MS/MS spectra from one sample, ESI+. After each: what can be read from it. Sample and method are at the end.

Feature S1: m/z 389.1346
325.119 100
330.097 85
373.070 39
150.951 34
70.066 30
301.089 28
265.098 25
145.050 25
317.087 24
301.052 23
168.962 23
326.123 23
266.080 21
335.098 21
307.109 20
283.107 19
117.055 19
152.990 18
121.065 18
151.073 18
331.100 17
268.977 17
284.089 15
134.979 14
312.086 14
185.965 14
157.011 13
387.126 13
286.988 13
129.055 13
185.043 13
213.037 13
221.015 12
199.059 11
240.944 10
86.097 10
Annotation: Neutral losses: CH2O2 + H2O to 325.119. By mass alone: 129.055 C6H9O3+, 121.065 C8H9O+, 117.055 C5H9O3+, 86.097 C5H12N+. No confident formula. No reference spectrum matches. RT 1.6 min.

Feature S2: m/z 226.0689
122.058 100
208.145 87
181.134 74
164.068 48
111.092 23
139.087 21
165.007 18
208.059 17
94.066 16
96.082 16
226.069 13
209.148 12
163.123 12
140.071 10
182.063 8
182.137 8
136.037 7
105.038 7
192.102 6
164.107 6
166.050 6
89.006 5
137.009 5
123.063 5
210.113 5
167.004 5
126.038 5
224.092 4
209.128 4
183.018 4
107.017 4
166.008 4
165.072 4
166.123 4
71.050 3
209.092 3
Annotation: Tentative composition C8H13NNaO5+. This spectrum alone may not be enough to confirm it. Much of the strong signal is not assigned to this ion. RT 1.6 min.

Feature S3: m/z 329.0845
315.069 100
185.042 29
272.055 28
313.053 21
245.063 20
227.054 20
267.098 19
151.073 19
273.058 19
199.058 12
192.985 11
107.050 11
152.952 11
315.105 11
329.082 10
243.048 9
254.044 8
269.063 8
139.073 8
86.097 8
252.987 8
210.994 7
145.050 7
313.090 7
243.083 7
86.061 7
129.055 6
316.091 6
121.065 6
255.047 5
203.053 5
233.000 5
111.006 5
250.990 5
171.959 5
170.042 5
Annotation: Tentative composition C12H18NaO9+. This ion alone may not settle the call. RT 1.7 min.
Peak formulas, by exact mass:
  107.050 C7H7O+
  111.006 C3H4NaO3+
  121.065 C8H9O+
  129.055 C6H9O3+
  139.073 C6H12NaO2+
  145.050 C6H9O4+
  151.073 C7H12NaO2+
  185.042 C6H10NaO5+
  199.058 C7H12NaO5+
  203.053 C6H12NaO6+
  227.054 C8H12NaO6+
  243.048 C8H12NaO7+ (C4H6O2 lost)
  245.063 C8H14NaO7+ (C4H4O2 lost)
  269.063 C10H14NaO7+ (C2H4O2 lost)
  273.058 C9H14NaO8+ (C3H4O lost)
  313.053 C11H14NaO9+ (CH4 lost)
  315.069 C11H16NaO9+ (CH2 lost)
  329.082 C12H18NaO9+ (precursor)

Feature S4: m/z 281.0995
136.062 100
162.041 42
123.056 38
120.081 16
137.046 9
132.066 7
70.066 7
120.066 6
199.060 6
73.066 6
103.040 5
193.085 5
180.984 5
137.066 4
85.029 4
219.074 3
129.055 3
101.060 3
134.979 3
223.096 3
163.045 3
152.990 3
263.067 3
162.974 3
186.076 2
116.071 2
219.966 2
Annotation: [M+H]+ of C10H12N6O4; a weak lead is 3-hydroxy-2-(7H-purin-6-ylcarbamoylamino)butanoic acid, CC(O)C(NC(=O)Nc1ncnc2nc[nH]c12)C(=O)O or something close to it. RT 1.6 min.
Peak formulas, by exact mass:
  70.066 C4H8N+
  73.066 C4H9O+
  103.040 C4H7O3+
  120.066 C4H10NO3+
  123.056 C6H7N2O+
  132.066 C5H10NO3+
  136.062 C5H6N5+
  137.046 C5H5N4O+
  162.041 C6H4N5O+
  193.085 C7H9N6O+ (C3H4O3 lost)
Structure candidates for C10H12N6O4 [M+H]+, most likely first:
  3-hydroxy-2-(7H-purin-6-ylcarbamoylamino)butanoic acid, CC(O)C(NC(=O)Nc1ncnc2nc[nH]c12)C(=O)O 0.26
  something else 0.74

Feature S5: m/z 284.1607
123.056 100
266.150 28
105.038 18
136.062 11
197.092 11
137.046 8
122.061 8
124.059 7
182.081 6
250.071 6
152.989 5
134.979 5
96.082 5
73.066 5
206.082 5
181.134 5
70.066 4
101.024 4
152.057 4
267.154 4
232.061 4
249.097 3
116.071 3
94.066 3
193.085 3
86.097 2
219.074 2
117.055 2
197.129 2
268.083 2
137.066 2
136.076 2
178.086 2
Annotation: Ranked ion formulas (unconfirmed): C13H22N3O4+ (53% of fragment height). If right, neutral C13H21N3O4, [M+H]+. Under C13H22N3O4+: fragments: 266.150 C13H20N3O3+, 206.082 C11H12NO3+, 197.092 C9H13N2O3+, 182.081 C9H12NO3+, 181.134 C10H17N2O+, 123.056 C6H7N2O+, 122.061 C7H8NO+, 101.024 C4H5O3+, 96.082 C6H10N+, 73.066 C4H9O+, 70.066 C4H8N+. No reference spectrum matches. RT 1.7 min.

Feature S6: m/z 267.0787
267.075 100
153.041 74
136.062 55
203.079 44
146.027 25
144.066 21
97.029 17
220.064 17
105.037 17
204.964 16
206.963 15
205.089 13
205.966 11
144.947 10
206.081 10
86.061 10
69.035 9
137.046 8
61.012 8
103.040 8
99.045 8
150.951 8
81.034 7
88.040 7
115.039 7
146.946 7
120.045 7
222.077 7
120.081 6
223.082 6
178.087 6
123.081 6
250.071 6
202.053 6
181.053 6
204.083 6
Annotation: By mass alone: 136.062 C5H6N5+, 123.081 C8H11O+, 120.081 C8H10N+, 115.039 C5H7O3+, 103.040 C4H7O3+, 99.045 C5H7O2+, 97.029 C5H5O2+, 88.040 C3H6NO2+, 86.061 C4H8NO+, 81.034 C5H5O+. No confident formula. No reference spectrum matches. RT 1.6 min.

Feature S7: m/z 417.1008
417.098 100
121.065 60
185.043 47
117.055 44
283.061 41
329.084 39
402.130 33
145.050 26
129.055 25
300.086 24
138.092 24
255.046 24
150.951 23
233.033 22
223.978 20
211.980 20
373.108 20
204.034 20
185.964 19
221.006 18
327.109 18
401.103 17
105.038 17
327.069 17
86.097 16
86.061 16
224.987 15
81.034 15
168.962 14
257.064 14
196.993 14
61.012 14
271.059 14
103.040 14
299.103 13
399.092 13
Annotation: Neutral losses: H2O to 399.092. By mass alone: 138.092 C8H12NO+, 129.055 C6H9O3+, 121.065 C8H9O+, 117.055 C5H9O3+, 103.040 C4H7O3+, 86.097 C5H12N+, 86.061 C4H8NO+, 81.034 C5H5O+. No confident formula. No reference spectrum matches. RT 1.7 min.

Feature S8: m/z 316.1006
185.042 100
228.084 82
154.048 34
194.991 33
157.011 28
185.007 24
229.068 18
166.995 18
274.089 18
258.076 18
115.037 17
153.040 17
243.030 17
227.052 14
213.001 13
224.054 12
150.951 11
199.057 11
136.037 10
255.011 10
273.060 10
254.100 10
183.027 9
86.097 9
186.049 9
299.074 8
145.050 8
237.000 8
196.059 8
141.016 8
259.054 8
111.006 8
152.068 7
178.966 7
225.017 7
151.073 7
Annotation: Neutral losses: C6H10O5 to 154.048, C6H12O6 to 136.037. By mass alone: 86.097 C5H12N+. Ranked ion formulas (unconfirmed): C11H19NNaO8+ (65% of fragment height). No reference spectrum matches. RT 1.6 min.

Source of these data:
Species: Fusarium fujikuroi
Acquired on: Q Exactive
Material: culture extract
Medium: high-nitrogen ICI medium (60 mM NH4NO3)
Treatment: conditioned medium of R. solanacearum GMI1000 (ralsolamycin producer)
Dataset: Fusarium
Repository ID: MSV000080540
